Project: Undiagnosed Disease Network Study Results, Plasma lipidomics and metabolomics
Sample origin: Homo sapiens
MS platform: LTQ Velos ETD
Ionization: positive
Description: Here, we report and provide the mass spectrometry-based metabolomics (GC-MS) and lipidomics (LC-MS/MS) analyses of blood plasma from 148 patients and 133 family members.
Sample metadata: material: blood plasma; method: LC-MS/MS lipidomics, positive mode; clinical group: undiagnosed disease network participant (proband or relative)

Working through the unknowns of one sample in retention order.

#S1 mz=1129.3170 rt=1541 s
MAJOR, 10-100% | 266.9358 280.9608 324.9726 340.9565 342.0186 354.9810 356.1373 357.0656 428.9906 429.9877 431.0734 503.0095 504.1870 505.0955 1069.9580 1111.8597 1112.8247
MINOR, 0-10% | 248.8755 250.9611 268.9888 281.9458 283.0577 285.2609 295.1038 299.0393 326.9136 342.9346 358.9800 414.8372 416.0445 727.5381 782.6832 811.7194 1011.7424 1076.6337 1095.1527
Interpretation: Reads as siloxane background ion. A better scan would help confirm this.

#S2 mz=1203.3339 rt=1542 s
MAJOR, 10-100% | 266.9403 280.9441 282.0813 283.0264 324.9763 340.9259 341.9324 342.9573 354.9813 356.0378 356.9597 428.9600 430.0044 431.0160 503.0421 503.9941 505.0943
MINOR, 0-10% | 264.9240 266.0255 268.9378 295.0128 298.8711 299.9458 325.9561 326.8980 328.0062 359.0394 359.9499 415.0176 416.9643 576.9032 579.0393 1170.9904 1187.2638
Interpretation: Reads as siloxane background ion. A better scan would help confirm this.

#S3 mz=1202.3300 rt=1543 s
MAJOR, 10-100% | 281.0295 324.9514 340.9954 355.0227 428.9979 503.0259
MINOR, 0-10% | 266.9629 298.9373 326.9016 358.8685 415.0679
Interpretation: Reads as siloxane background ion. A better scan would help confirm this.
